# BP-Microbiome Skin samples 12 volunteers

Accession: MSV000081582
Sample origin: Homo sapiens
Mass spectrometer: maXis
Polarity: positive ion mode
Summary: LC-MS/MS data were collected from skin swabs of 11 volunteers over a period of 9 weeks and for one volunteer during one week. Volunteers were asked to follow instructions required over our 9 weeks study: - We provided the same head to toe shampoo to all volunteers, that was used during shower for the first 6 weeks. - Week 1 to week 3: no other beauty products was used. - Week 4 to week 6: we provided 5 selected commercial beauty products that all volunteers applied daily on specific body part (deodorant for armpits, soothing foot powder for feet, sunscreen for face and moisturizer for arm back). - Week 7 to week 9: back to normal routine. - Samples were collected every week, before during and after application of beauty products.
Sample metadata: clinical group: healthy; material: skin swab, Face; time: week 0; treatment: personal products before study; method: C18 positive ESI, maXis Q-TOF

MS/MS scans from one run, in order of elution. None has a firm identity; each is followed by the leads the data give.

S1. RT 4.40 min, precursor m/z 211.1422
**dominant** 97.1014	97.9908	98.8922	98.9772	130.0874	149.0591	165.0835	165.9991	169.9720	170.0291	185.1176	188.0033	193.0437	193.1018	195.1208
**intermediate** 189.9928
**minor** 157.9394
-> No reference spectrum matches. No formula scored well. Small ions: 130.0874 C6H12NO2+, 97.1014 C7H13+.

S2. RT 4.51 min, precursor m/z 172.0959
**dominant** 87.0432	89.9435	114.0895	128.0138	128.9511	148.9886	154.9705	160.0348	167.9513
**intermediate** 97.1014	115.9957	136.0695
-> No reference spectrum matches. No formula scored well. Small ions: 97.1014 C7H13+, 87.0432 C4H7O2+.

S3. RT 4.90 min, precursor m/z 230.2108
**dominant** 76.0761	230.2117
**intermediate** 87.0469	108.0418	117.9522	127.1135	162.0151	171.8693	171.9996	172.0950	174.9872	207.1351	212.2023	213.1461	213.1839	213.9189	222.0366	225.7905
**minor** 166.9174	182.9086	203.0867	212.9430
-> Ion formula probably C13H28NO2+.

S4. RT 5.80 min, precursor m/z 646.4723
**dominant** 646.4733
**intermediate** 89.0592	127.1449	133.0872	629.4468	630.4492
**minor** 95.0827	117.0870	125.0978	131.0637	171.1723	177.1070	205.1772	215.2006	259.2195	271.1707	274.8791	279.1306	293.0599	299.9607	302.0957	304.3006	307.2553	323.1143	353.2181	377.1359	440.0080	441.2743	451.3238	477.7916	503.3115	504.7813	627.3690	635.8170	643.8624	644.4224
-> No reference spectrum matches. No formula scored well. Neutral losses: NH3 to 629.4468. Small ions: 89.0592 C4H9O2+.

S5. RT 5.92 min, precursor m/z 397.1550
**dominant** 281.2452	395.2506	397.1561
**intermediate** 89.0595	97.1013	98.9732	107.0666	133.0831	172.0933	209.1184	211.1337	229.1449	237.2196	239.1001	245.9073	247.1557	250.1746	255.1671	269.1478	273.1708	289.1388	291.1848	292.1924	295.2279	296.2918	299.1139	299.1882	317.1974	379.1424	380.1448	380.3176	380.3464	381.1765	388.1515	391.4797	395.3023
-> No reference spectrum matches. No formula scored well. Neutral losses: H2O to 379.1424, SO3 to 317.1974. Small ions: 97.1013 C7H13+, 89.0595 C4H9O2+.

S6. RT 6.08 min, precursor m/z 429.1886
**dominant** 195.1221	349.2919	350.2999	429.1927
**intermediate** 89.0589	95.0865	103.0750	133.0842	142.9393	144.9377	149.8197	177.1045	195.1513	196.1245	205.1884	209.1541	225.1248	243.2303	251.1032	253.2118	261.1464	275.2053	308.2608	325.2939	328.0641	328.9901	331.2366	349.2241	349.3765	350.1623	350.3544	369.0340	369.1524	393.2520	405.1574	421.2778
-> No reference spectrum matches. No formula scored well. Neutral losses: HPO3 to 349.2241. Small ions: 95.0865 C7H11+, 89.0589 C4H9O2+.

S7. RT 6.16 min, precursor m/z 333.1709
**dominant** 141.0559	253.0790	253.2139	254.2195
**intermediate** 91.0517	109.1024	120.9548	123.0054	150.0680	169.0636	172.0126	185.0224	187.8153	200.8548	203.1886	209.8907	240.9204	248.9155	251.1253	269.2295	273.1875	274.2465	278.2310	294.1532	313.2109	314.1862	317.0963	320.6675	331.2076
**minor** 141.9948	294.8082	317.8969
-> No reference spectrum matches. No formula scored well. Neutral losses: SO3 to 253.2139. Small ions: 109.1024 C8H13+.

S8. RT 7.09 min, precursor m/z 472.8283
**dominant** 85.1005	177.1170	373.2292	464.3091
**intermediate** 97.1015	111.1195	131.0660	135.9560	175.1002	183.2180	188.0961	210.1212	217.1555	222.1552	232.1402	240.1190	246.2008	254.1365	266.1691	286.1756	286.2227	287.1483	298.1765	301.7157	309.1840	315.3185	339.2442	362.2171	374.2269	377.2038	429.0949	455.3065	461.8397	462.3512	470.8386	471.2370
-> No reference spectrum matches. No formula scored well. Small ions: 97.1015 C7H13+, 85.1005 C6H13+.
